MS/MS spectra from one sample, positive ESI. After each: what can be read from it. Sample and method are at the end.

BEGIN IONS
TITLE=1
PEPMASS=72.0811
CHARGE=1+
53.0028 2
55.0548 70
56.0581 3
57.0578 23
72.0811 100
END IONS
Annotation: Best ion formula, uncertain: C4H10N+. May be an in-source fragment. It comes off at 1.6 min.
Peaks: 55.0548: C4H7+ | 72.0811: C4H10N+ precursor

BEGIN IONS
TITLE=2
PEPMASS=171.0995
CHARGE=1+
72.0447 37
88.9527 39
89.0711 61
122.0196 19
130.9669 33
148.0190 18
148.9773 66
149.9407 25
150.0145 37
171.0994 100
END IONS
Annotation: No confident match or formula. It comes off at 1.5 min.

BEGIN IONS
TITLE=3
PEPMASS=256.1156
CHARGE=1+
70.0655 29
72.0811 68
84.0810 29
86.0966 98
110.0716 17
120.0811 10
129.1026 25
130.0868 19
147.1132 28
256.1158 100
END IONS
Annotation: [M+Na]+ of C10H19NO5; best candidate, uncertain: Hopantenic acid, CC(C)(CO)C(O)C(=O)NCCCC(=O)O. It comes off at 1.6 min.
Structure candidates for C10H19NO5 [M+Na]+, most likely first: Hopantenic acid, CC(C)(CO)C(O)C(=O)NCCCC(=O)O: 65% | not listed: 35%
Peaks: 70.0655: C4H8N+ | 72.0811: C4H10N+ | 84.0810: C5H10N+ | 86.0966: C5H12N+ | 120.0811: C8H10N+ | 130.0868: C6H12NO2+ | 256.1158: C10H19NNaO5+ precursor

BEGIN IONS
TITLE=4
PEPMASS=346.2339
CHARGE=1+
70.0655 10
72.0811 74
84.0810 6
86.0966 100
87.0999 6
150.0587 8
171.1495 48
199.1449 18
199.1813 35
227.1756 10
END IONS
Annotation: [M+H]+ of C16H31N3O5; a weak lead is Leu-Leu-Thr, CC(C)CC(N)C(=O)NC(CC(C)C)C(=O)NC(C(=O)O)C(C)O or something close to it. It comes off at 1.6 min.
Peaks: 70.0655: C4H8N+ | 72.0811: C4H10N+ | 84.0810: C5H10N+ | 86.0966: C5H12N+ | 171.1495: C9H19N2O+ | 199.1449: C10H19N2O2+ | 199.1813: C11H23N2O+ | 227.1756: C12H23N2O2+

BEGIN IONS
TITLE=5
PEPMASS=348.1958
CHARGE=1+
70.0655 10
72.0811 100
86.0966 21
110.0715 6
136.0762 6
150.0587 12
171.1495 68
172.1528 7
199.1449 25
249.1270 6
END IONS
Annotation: [M+H]+ of C15H29N3O4S; a weak lead is Val-Val-Met, CSCCC(NC(=O)C(NC(=O)C(N)C(C)C)C(C)C)C(=O)O or something close to it. It comes off at 1.6 min.
Structure candidates for C15H29N3O4S [M+H]+, most likely first: Val-Val-Met, CSCCC(NC(=O)C(NC(=O)C(N)C(C)C)C(C)C)C(=O)O: 55% | not listed: 45%
Peaks: 70.0655: C4H8N+ | 72.0811: C4H10N+ | 86.0966: C5H12N+ | 110.0715: C5H8N3+ | 136.0762: C8H10NO+ | 150.0587: C5H12NO2S+ | 171.1495: C9H19N2O+ | 199.1449: C10H19N2O2+ | 249.1270: C10H21N2O3S+

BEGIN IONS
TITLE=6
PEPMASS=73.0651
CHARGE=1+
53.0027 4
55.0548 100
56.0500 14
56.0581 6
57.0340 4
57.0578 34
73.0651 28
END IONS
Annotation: Likely formula C4H8O ([M+H]+, ion C4H9O+). It comes off at 1.6 min.
Structure candidates for C4H8O [M+H]+, most likely first: 2-methylpropanal, CC(C)C=O: 39% | Butanone, CCC(C)=O: 11% | not listed: 50%
Peaks: 55.0548: C4H7+ | 57.0340: C3H5O+ | 73.0651: C4H9O+ precursor

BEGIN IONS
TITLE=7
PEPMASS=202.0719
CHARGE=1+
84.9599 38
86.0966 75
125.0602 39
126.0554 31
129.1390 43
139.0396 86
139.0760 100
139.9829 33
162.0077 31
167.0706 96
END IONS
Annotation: By mass alone: 139.0760 C8H11O2+, 139.0396 C7H7O3+, 126.0554 C6H8NO2+, 125.0602 C7H9O2+. It comes off at 1.6 min.

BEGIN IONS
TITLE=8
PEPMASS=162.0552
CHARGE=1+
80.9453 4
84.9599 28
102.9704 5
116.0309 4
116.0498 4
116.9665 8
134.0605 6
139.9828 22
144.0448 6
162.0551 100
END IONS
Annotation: Composition C9H8NO2+; not identified further. May be an in-source fragment. It comes off at 1.6 min.

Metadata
Sample origin: Mus musculus
Mass spectrometer: Q-Exactive
This injection: material: feces
Title: assorted dataset
Tags: hypoxia atherosclerosis sleep apnea
